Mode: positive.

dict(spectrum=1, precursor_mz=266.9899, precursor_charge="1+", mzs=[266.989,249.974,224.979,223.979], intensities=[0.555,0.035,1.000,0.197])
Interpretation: Likely inorganic or metal-containing ion. Retention 79.7 min.

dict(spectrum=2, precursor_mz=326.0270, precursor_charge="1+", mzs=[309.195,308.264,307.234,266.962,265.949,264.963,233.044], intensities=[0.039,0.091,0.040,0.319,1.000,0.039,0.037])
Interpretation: Likely inorganic or metal-containing ion. Retention 80.5 min.

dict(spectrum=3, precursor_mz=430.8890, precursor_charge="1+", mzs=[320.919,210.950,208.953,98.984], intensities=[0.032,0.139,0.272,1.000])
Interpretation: Likely inorganic or metal-containing ion. Retention 81.6 min.

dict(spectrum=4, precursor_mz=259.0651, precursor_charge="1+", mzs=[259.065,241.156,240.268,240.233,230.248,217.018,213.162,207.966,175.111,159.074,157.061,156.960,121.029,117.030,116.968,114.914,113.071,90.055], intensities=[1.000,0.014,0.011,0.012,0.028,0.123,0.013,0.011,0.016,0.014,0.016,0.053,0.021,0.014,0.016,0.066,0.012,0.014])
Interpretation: Losses from the precursor: C3H6 to 217.018. Retention 79.6 min.

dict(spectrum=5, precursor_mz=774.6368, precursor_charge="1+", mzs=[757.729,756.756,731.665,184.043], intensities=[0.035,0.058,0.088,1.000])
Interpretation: Tentative composition C44H89NO7P+. This scan alone may not settle the call. Retention 80.1 min.

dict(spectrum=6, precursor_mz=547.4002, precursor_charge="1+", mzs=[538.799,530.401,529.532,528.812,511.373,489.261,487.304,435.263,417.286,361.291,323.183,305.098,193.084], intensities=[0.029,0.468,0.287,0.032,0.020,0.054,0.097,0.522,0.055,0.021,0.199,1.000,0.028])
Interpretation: The ion is C33H55O6+. This scan alone may not settle the call. Much of the strong signal is not assigned to this ion. Retention 79.9 min.

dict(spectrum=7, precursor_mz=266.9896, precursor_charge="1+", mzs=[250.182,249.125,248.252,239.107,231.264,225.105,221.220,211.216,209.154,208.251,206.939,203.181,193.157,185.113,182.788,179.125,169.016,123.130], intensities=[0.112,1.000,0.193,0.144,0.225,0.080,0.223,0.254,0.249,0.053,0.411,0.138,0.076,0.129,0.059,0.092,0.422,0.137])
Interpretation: Likely inorganic or metal-containing ion. This scan alone may not settle the call. Retention 80.7 min.

dict(spectrum=8, precursor_mz=279.1592, precursor_charge="1+", mzs=[261.162,222.976,219.055,218.906,205.971,201.046,159.116,149.023,137.097,135.117,135.080,123.117,123.080,121.101,119.085,109.101,107.085,95.086], intensities=[0.165,0.290,0.381,0.140,0.178,0.444,0.129,1.000,0.140,0.186,0.126,0.173,0.149,0.219,0.157,0.235,0.171,0.348], label=["","","","","","","C12H15+","C8H5O3+","C9H13O+","C10H15+","C9H11O+","C9H15+","C8H11O+","C9H13+","C9H11+","C8H13+","C8H11+","C7H11+"])
Interpretation: Ion C16H23O4+, likely [M+H]+ of C16H22O4; structure open. Retention 79.6 min.
Chance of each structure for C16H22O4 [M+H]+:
  Dibutyl phthalate, CCCCOC(=O)c1ccccc1C(=O)OCCCC, p=30%
  Diisobutyl phthalate, CC(C)COC(=O)c1ccccc1C(=O)OCC(C)C, p=7%
  something else, p=63%

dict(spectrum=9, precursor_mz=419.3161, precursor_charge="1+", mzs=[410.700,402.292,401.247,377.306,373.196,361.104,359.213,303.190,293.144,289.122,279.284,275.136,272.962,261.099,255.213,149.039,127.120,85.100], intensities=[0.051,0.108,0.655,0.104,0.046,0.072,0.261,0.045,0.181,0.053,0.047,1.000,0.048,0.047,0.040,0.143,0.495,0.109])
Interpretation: Losses from the precursor: C2H2O to 377.306. Small ions: 85.100 C6H13+. Retention 80.4 min.

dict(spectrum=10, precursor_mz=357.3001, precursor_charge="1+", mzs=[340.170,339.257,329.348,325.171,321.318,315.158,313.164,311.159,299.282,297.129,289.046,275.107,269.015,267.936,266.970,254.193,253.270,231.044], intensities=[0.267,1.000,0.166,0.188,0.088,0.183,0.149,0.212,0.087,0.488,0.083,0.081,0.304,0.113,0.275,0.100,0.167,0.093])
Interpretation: The ion is C21H41O4+. This scan alone may not settle the call. Retention 80.2 min.

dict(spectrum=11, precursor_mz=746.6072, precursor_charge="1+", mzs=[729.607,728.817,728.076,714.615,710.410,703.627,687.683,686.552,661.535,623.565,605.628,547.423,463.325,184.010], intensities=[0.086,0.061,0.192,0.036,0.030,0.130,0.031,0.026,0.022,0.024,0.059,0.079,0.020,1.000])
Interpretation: Tentative composition C42H85NO7P+. This scan alone may not settle the call. Retention 79.7 min.

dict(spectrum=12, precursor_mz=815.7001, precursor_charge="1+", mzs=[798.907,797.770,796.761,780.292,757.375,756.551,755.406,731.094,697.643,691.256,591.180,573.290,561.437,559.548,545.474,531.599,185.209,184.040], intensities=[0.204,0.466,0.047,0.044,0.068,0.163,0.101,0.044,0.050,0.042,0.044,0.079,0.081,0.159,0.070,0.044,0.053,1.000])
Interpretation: Tentative composition C47H96N2O6P+. Retention 79.6 min.

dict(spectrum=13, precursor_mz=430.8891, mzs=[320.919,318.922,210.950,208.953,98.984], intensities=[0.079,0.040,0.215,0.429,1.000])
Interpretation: Likely inorganic or metal-containing ion. Retention 80.3 min.

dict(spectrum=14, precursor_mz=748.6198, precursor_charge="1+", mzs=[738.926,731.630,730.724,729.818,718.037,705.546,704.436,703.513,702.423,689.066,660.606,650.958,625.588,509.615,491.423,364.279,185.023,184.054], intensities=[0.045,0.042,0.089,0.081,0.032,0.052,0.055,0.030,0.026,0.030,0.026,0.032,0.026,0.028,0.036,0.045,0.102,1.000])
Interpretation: Tentative composition C42H87NO7P+. Retention 80.5 min.

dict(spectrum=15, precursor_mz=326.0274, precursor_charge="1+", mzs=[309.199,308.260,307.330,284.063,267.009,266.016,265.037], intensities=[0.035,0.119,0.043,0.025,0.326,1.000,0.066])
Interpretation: Likely inorganic or metal-containing ion. This scan alone may not settle the call. Retention 81.6 min.

dict(spectrum=16, precursor_mz=279.1595, precursor_charge="1+", mzs=[261.219,261.165,261.138,222.976,219.041,207.974,206.971,205.974,201.047,149.131,149.023,137.096,135.117,123.081,121.101,116.967,109.101,95.086], intensities=[0.197,0.148,0.139,0.335,0.251,0.169,0.111,0.166,0.438,0.130,1.000,0.111,0.183,0.197,0.265,0.116,0.227,0.314], label=["","","","","","","","","","","C8H5O3+","C9H13O+","C10H15+","C8H11O+","C9H13+","","C8H13+","C7H11+"])
Interpretation: Tentatively Dibutyl phthalate, CCCCOC(=O)c1ccccc1C(=O)OCCCC or a related isomer (C16H22O4, [M+H]+). Retention 80.9 min.
Chance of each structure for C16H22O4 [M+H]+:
  Dibutyl phthalate, CCCCOC(=O)c1ccccc1C(=O)OCCCC, p=8%
  Octyl hydrogen phthalate, CCCCCCCCOC(=O)c1ccccc1C(=O)O, p=3%
  something else, p=89%

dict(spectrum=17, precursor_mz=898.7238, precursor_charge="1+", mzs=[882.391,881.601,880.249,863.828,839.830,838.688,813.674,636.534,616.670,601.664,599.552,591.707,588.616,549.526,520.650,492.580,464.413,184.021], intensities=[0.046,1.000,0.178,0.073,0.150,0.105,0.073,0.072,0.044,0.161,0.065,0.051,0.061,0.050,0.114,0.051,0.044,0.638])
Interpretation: Tentative composition C52H101NO8P+. This scan alone may not settle the call. Retention 79.6 min.

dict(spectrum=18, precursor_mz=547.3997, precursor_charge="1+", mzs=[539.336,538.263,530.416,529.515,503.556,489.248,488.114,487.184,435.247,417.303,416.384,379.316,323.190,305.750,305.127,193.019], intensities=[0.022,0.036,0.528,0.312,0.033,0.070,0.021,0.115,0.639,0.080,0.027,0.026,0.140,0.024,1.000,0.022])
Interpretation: The ion is C33H55O6+. This scan alone may not settle the call. Much of the strong signal is not assigned to this ion. Retention 81.0 min.

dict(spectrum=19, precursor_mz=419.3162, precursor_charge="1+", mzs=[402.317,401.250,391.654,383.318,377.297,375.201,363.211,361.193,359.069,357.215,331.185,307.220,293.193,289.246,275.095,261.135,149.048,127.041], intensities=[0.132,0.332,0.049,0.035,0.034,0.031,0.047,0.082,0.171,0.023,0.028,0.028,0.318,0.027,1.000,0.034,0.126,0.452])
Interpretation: Tentative composition C26H43O4+. This scan alone may not settle the call. Much of the strong signal is not assigned to this ion. Retention 81.7 min.

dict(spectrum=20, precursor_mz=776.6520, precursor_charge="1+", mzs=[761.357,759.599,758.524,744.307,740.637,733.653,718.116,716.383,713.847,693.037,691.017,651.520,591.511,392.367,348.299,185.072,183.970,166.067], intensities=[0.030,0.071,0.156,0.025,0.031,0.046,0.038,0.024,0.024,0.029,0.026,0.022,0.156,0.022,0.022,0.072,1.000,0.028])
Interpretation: Tentative composition C44H91NO7P+. This scan alone may not settle the call. Retention 79.7 min.

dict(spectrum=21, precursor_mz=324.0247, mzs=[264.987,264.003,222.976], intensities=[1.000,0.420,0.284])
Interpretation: Likely inorganic or metal-containing ion. This scan alone may not settle the call. Retention 80.0 min.

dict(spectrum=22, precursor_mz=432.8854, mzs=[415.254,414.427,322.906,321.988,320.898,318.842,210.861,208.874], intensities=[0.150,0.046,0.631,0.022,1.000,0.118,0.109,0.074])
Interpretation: Likely inorganic or metal-containing ion. This scan alone may not settle the call. Retention 80.7 min.

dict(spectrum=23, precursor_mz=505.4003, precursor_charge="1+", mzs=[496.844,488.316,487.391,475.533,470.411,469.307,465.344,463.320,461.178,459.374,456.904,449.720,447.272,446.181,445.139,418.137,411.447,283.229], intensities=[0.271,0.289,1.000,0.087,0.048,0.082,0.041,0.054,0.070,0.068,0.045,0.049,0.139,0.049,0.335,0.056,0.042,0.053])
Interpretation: Tentative composition C30H53N2O4+. Retention 80.1 min.

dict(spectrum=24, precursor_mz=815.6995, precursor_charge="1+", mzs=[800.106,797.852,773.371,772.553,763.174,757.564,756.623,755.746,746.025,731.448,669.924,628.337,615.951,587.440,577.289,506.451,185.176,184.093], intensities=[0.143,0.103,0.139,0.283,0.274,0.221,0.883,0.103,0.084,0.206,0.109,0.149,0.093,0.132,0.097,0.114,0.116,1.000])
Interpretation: Tentative composition C47H96N2O6P+. Retention 81.2 min.

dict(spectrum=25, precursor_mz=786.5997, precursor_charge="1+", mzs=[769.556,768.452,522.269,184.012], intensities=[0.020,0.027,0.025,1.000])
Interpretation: Tentative composition C44H85NO8P+. Retention 80.5 min.

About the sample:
Source: Homo sapiens
MS platform: LTQ Orbitrap Velos
Preparation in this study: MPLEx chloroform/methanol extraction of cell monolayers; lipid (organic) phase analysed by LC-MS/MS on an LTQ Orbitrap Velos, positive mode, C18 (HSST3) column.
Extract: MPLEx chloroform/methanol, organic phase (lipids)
Time: 7 h
Material: cultured lung cells, lipid extract
Treatment: mock infection
Strain: Calu-3
Method: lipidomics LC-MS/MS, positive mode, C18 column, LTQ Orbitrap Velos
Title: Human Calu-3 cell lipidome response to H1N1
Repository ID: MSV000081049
